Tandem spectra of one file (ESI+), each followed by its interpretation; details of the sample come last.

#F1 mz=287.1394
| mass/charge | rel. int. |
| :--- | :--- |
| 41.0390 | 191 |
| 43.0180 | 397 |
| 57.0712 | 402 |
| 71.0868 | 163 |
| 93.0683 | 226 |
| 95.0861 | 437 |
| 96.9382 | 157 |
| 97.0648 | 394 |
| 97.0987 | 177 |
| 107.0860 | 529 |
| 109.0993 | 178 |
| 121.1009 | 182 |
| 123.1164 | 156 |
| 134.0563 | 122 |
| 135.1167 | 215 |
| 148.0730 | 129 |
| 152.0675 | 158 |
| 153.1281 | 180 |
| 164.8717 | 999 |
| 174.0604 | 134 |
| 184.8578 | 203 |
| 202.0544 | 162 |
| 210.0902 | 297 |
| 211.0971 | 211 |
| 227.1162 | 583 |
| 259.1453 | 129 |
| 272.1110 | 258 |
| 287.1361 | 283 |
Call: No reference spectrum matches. No confident formula. Losses from the precursor: CO to 259.1453. By mass alone: 135.1167 C10H15+, 123.1164 C9H15+, 121.1009 C9H13+, 107.0860 C8H11+, 97.0648 C6H9O+, 95.0861 C7H11+, 43.0180 C2H3O+, 41.0390 C3H5+.

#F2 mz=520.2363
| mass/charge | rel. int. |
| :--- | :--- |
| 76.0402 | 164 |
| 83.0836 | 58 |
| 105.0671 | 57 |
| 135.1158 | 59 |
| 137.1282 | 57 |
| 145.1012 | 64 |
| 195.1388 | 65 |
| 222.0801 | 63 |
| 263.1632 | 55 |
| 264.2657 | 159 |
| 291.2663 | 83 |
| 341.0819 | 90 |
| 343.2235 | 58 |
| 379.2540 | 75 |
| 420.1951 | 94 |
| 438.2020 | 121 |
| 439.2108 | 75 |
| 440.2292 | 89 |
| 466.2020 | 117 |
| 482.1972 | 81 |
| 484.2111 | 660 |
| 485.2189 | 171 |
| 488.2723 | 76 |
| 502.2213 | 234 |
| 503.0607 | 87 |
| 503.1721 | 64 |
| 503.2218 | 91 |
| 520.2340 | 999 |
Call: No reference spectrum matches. No confident formula. By mass alone: 145.1012 C11H13+, 135.1158 C10H15+.

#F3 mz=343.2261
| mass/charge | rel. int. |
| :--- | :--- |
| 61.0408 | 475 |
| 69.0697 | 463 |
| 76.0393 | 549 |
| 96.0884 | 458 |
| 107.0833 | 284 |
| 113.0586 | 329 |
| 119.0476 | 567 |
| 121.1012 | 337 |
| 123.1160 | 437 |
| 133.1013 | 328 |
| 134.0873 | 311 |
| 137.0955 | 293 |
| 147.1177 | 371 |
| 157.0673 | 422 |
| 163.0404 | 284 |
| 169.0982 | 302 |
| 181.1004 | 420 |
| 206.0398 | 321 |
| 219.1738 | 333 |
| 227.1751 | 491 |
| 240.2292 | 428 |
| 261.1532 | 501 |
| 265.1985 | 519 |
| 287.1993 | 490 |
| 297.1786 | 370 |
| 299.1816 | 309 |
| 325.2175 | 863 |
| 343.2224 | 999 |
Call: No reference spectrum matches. No confident formula. By mass alone: 133.1013 C10H13+, 123.1160 C9H15+, 121.1012 C9H13+, 76.0393 C2H6NO2+, 69.0697 C5H9+.

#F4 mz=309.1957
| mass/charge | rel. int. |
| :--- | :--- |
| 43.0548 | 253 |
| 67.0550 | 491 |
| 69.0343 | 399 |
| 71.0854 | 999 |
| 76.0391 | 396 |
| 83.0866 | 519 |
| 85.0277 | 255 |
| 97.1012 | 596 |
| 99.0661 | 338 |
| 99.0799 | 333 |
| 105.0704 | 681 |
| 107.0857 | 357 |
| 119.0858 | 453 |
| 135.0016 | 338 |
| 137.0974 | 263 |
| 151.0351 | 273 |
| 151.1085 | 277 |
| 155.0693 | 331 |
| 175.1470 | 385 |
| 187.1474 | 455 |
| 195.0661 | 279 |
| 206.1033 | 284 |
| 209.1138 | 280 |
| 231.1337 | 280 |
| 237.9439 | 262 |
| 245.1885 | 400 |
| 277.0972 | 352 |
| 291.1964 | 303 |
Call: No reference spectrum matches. Tentative formulas, best first: C20H25N2O+ (54% of fragment height). Assuming C20H25N2O+: fragments: 187.1474 C14H19+, 175.1470 C13H19+, 119.0858 C9H11+, 107.0857 C8H11+, 105.0704 C8H9+, 99.0799 C6H11O+, 97.1012 C7H13+, 71.0854 C5H11+, 69.0343 C4H5O+, 67.0550 C5H7+, 43.0548 C3H7+.

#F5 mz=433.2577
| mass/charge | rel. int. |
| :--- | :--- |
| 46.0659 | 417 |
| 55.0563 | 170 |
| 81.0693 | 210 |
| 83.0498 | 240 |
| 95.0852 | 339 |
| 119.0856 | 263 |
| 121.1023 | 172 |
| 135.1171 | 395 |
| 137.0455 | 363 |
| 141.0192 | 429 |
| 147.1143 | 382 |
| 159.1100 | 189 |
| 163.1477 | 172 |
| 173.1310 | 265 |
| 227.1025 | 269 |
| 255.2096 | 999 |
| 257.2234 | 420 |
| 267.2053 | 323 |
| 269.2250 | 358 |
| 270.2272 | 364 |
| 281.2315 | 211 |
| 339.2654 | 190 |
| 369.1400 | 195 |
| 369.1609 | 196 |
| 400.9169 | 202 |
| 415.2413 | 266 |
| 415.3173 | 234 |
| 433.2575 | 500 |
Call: Tentative composition C25H37O6+.

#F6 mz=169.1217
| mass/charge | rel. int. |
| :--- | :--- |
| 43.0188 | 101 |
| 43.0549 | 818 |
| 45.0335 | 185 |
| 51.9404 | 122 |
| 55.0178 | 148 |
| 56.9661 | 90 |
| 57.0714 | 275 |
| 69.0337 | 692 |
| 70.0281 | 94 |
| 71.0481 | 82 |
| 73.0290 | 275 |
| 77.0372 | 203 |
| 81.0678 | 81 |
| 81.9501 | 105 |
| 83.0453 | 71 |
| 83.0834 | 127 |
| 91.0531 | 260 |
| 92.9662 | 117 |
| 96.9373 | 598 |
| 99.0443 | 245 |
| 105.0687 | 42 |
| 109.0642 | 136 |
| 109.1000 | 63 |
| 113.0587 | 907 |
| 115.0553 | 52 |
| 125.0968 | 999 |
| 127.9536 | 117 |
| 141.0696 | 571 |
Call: Tentatively the lipid FA 9:2 methyl ester (C10H16O2, [M+H]+).
Assigned peaks: 43.0549 C3H7+ (C7H10O2 lost); 45.0335 C2H5O+ (C8H12O lost); 55.0178 C3H3O+ (C7H14O lost); 69.0337 C4H5O+ (C6H12O lost); 71.0481 C4H7O+ (C6H10O lost); 73.0290 C3H5O2+ (C7H12 lost); 91.0531 C7H7+ (C3H10O2 lost); 99.0443 C5H7O2+ (C5H10 lost); 105.0687 C8H9+ (C2H8O2 lost); 109.0642 C7H9O+ (C3H8O lost); 113.0587 C6H9O2+ (C4H8 lost); 125.0968 C8H13O+ (C2H4O lost)

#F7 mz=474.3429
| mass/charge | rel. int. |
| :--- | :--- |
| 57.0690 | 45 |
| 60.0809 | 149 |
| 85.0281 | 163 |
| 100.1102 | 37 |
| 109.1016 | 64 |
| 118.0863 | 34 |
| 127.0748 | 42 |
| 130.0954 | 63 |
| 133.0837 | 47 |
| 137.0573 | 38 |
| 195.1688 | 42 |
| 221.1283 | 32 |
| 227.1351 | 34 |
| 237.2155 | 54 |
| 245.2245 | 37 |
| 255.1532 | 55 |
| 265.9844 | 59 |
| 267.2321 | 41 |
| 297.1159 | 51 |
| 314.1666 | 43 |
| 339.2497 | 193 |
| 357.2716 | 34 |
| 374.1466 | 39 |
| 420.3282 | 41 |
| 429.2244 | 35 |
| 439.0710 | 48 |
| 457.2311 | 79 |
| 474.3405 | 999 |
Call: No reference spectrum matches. No confident formula. By mass alone: 118.0863 C5H12NO2+, 109.1016 C8H13+, 85.0281 C4H5O2+, 60.0809 C3H10N+, 57.0690 C4H9+. Possible markers: 85.0281 (the acylcarnitine marker).

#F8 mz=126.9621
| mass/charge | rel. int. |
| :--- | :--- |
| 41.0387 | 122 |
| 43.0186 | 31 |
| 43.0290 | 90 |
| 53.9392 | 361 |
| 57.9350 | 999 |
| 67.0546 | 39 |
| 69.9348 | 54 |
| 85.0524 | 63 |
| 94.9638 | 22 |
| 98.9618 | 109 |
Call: Likely inorganic or metal-containing ion.

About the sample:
Sample origin: Homo sapiens
Acquired on: 6545 Q-TOF LC/MS
Study: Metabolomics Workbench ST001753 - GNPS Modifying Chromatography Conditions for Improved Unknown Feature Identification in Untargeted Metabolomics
